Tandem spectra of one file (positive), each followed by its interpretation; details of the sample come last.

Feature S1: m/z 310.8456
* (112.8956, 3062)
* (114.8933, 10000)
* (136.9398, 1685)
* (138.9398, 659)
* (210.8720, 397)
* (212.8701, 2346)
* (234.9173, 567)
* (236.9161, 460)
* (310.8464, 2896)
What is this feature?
Reads as inorganic or metal-containing ion. Confidence 0.80. tR 0.4 min.

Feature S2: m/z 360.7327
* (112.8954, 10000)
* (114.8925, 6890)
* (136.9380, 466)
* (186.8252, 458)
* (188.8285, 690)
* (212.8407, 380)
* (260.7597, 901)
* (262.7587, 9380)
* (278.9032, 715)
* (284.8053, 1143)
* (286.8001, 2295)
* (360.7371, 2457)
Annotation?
Reads as inorganic or metal-containing ion. Confidence 0.80. tR 0.4 min.

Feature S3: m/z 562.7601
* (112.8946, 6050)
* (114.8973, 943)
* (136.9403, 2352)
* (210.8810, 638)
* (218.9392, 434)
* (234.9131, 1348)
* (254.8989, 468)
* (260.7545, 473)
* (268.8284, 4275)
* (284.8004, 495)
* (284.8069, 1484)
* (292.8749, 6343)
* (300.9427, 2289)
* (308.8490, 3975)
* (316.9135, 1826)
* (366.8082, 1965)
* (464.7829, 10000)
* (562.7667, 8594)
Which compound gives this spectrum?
Reads as inorganic or metal-containing ion. Confidence 0.80. tR 0.4 min.

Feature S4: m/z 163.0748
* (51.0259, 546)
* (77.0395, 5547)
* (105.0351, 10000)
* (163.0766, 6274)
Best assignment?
Composition C10H11O2+; not identified further. Possibly formed in the source. tR 0.5 min.

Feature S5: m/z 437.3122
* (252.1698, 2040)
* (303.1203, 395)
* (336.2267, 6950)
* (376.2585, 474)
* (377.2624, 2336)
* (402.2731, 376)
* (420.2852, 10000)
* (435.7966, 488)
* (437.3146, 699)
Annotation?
Best ion formula, uncertain: C23H41N4O4+. Confidence 0.77. tR 0.7 min.
Peak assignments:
252.1698 = C13H22N3O2+ (C10H19NO2 lost)
336.2267 = C18H30N3O3+ (C5H11NO lost)
376.2585 = C21H34N3O3+ (C2H7NO lost)
420.2852 = C23H38N3O4+ (NH3 lost)
437.3146 = C23H41N4O4+ precursor

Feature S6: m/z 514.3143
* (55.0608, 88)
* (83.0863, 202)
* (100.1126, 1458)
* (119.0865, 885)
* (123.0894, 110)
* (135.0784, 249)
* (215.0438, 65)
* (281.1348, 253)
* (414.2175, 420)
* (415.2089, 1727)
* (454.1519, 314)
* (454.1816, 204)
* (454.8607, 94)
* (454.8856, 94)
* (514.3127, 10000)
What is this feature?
By mass alone: 119.0865 C9H11+, 100.1126 C6H14N+, 83.0863 C6H11+. tR 0.8 min.

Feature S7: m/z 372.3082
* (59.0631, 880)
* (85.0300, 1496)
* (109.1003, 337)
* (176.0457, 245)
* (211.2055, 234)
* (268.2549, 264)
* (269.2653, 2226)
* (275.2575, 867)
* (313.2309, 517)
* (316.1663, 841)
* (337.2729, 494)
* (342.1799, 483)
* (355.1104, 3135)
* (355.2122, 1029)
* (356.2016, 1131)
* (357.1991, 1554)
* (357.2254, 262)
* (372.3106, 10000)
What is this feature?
Composition C21H42NO4+; not identified further. A better scan would help confirm this. tR 1.0 min.

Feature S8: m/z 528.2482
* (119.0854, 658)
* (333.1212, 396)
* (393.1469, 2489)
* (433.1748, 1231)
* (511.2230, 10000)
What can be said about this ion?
Losses from the precursor: NH3 to 511.2230. Ranked ion formulas (unconfirmed): C31H34N3O5+ (score 0.57, explains 96%); C26H39N3NaO5S+ (score 0.11, explains 100%). Under C31H34N3O5+: main product ions: 511.2230 C31H31N2O5+, 433.1748 C25H25N2O5+, 119.0854 C9H11+. tR 1.0 min.

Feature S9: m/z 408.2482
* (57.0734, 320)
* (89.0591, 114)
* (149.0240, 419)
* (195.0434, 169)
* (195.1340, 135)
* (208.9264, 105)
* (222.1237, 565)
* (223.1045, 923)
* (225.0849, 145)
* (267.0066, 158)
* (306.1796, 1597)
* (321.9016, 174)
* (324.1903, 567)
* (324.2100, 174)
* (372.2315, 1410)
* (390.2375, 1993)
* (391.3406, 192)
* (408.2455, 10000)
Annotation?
Losses from the precursor: H2O to 390.2375. By mass alone: 89.0591 C4H9O2+. tR 1.1 min.

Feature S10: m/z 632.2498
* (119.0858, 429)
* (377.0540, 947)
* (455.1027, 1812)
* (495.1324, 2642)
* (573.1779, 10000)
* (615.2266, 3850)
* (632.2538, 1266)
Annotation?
Losses from the precursor: NH3 to 615.2266, C3H9N to 573.1779. Ranked ion formulas (unconfirmed): C28H42NO15+ (score 0.44, explains 88%); C34H39N3O7P+ (score 0.18, explains 93%); C32H42NO10S+ (score 0.13, explains 90%). tR 1.2 min.

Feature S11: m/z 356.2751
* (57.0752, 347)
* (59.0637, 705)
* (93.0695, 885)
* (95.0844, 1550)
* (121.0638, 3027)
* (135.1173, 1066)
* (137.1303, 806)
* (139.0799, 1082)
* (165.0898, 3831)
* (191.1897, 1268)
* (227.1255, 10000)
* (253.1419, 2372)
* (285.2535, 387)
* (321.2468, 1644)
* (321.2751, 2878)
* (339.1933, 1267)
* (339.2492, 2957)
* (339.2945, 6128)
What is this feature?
Losses from the precursor: NH3 to 339.2492. By mass alone: 135.1173 C10H15+, 93.0695 C7H9+. tR 1.3 min.

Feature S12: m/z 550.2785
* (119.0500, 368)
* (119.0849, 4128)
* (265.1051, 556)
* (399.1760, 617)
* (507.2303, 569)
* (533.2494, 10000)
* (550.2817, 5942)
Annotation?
Likely formula C27H44NO7P ([M+Na]+, ion C27H44NNaO7P+). The selected precursor is its M+2 isotope peak. Confidence 0.70. tR 1.4 min.

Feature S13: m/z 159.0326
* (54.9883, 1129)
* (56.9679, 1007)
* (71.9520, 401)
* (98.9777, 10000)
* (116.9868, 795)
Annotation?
Reads as inorganic or metal-containing ion. Confidence 0.80. tR 1.4 min.

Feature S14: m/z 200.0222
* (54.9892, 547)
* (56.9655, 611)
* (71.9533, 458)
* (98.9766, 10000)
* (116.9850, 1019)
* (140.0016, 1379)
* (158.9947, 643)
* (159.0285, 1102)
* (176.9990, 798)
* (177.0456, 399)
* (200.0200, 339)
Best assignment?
Likely calcium adduct ion: CaC6H10NO4+. Confidence 0.80. tR 1.4 min.

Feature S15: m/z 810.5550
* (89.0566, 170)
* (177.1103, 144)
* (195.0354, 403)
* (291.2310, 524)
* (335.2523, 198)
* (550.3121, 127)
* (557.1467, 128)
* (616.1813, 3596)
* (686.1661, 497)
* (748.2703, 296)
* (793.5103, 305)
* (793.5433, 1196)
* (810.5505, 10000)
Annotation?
Best ion formula, uncertain: C41H80NO14+. A better scan would help confirm this. tR 1.4 min.

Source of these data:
Organism or sample type: Mus musculus
Health: control
Method: positive ion mode
Material: Retina
Genotype: db/m control
Study: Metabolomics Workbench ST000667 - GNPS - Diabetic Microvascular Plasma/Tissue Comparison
